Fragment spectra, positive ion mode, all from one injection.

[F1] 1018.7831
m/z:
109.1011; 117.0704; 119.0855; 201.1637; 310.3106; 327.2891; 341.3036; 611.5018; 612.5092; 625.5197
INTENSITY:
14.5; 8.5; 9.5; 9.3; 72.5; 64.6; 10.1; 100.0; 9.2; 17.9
C60H109NO9P+; most likely C60H108NO9P as [M+H]+. No structure assigned. Likely class: Glycerophospholipids. RT = 19.2 min CE 30.
Fragment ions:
- 109.1011 C8H13+
- 117.0704 C9H9+
- 119.0855 C9H11+
- 201.1637 C15H21+
- 310.3106 C20H40NO+
- 327.2891 C20H39O3+
- 341.3036 C21H41O3+
- 611.5018 C40H67O4+
- 612.5092 C36H71NO4P+
Ranked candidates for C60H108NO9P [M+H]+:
- CCC=CCC=CCC=CCC=CCC=CCCCC(=O)OC(COC(=O)CCCCCCCCCCCCCCCC)COP(=O)(O)OCCNC(=O)CCCCCCCCCCCCCCCCC (27%)
- CCC=CCC=CCC=CCC=CCC=CCCCC(=O)OCC(COP(=O)(O)OCCNC(=O)CCCCCCCCCCCCCCCCC)OC(=O)CCCCCCCCCCCCCCCC (22%)
- none of these (51%)

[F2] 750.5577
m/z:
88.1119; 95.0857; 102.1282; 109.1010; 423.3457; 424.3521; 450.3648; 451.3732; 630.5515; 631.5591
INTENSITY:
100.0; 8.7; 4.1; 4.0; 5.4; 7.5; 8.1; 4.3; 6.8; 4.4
Low-mass fragments fit 95.0857 C7H11+, 88.1119 C5H14N+. The spectrum may be mixed. RT = 19.1 min CE 30.

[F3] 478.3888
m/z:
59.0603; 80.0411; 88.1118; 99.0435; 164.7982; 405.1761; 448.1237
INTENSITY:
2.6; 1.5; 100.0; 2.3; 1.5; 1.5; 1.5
Best ion formula, uncertain: C29H52NO4+. RT = 19.2 min CE 30.
Fragment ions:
- 88.1118 C5H14N+

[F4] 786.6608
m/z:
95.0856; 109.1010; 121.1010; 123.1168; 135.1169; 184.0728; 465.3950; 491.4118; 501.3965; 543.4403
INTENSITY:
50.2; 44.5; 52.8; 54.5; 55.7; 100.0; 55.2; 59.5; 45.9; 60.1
Low-mass fragments fit 135.1169 C10H15+, 123.1168 C9H15+, 121.1010 C9H13+, 109.1010 C8H13+, 95.0856 C7H11+. RT = 19.2 min CE 30.

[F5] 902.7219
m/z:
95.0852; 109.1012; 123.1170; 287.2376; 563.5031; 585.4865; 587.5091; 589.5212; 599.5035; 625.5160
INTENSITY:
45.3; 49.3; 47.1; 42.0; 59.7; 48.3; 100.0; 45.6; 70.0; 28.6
Best ion formula, uncertain: C58H96NO6+. The spectrum may be mixed. RT = 19.1 min CE 30.
Fragment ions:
- 95.0852 C7H11+
- 109.1012 C8H13+
- 123.1170 C9H15+
- 563.5031 C36H67O4+
- 585.4865 C38H65O4+
- 589.5212 C41H67NO+•
- 599.5035 C39H67O4+
- 625.5160 C41H69O4+

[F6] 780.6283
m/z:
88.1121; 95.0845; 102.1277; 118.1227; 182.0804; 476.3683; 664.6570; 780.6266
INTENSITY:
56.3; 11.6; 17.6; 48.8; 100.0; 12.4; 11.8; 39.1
Low-mass fragments fit 118.1227 C6H16NO+, 102.1277 C6H16N+, 88.1121 C5H14N+. The spectrum may be mixed. RT = 19.2 min CE 30.

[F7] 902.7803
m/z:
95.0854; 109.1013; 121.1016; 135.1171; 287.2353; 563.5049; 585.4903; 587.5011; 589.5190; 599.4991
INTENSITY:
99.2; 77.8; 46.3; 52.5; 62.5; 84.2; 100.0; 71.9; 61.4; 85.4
The ion is C56H104NO7+. RT = 19.2 min CE 30.
Fragment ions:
- 95.0854 C7H11+
- 109.1013 C8H13+
- 121.1016 C9H13+
- 135.1171 C10H15+
- 287.2353 C20H31O+
- 587.5011 C38H67O4+
- 589.5190 C38H69O4+

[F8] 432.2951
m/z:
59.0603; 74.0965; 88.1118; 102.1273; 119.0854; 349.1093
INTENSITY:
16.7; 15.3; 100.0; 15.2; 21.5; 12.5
Best ion formula, uncertain: C22H42NO7+. The spectrum may be mixed. RT = 19.1 min CE 30.
Fragment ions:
- 74.0965 C4H12N+
- 88.1118 C5H14N+
- 102.1273 C6H16N+
- 119.0854 C9H11+
Ranked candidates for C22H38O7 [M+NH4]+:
- Ascorbyl palmitate, CCCCCCCCCCCCCCCC(=O)OCC(O)C1OC(=O)C(O)=C1O (14%)
- none of these (86%)

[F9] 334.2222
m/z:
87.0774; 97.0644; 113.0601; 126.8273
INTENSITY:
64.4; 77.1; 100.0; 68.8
Best ion formula, uncertain: C16H32NO6+. The spectrum may be mixed. RT = 19.2 min CE 30.
Fragment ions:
- 97.0644 C6H9O+
- 113.0601 C6H9O2+

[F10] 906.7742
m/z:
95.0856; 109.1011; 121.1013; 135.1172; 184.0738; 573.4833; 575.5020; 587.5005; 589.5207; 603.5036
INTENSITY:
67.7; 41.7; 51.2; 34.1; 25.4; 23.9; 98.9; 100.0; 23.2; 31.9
Best ion formula, uncertain: C55H104NO8+. RT = 19.2 min CE 30.
Fragment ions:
- 95.0856 C7H11+
- 109.1011 C8H13+
- 121.1013 C9H13+
- 135.1172 C10H15+
- 575.5020 C37H67O4+
- 587.5005 C38H67O4+

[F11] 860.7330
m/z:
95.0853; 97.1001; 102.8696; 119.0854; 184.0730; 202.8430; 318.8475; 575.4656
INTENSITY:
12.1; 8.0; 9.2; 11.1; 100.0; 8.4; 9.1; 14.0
Low-mass fragments fit 119.0854 C9H11+, 95.0853 C7H11+. RT = 19.1 min CE 30.

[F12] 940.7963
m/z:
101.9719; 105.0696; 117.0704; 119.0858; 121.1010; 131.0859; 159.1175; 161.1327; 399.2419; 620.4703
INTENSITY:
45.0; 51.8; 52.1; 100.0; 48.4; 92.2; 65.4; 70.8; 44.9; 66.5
Best ion formula, uncertain: C59H106NO7+. RT = 19.2 min CE 30.
Fragment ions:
- 105.0696 C8H9+
- 117.0704 C9H9+
- 119.0858 C9H11+
- 121.1010 C9H13+
- 131.0859 C10H11+
- 161.1327 C12H17+
Ranked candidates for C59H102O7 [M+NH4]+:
- CCCCCC=CCC=CCCCCCCCC(=O)OCC(CO)(COC(=O)CCCCCCCC=CCC=CCCCCC)COC(=O)CCCCCCCC=CCC=CCCCCC (17%)
- none of these (83%)

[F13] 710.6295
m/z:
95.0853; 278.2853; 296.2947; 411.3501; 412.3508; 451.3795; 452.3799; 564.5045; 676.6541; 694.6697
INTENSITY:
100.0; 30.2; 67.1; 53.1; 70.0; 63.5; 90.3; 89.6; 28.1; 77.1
Best ion formula, uncertain: C43H84NO6+. RT = 19.1 min CE 30.

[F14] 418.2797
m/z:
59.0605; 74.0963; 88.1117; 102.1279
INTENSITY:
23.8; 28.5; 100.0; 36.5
Best ion formula, uncertain: C21H40NO7+. This scan alone may not settle the call. The spectrum may be mixed. RT = 19.2 min CE 30.
Fragment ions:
- 74.0963 C4H12N+
- 88.1117 C5H14N+
- 102.1279 C6H16N+

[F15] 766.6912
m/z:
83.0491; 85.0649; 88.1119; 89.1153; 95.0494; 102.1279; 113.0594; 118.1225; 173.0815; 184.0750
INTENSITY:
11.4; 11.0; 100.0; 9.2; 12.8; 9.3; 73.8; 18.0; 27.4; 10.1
Best ion formula, uncertain: C47H92NO6+. RT = 19.2 min CE 30.
Fragment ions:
- 83.0491 C5H7O+
- 85.0649 C5H9O+
- 95.0494 C6H7O+
- 113.0594 C6H9O2+
- 173.0815 C8H13O4+
- 184.0750 C12H10NO+

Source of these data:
Sample origin: Caenorhabditis elegans
MS platform: Thermo Orbitrap ID-X Tribrid
Study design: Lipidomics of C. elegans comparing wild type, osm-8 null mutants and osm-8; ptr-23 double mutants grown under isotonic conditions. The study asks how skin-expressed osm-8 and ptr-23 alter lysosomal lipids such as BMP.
Sample metadata: genotype: wild type; medium: NGM plates with OP50, 51 mM NaCl; method: positive mode lipidomics, C18; material: whole worms (day 1 adults); time: day 1 adult
Project: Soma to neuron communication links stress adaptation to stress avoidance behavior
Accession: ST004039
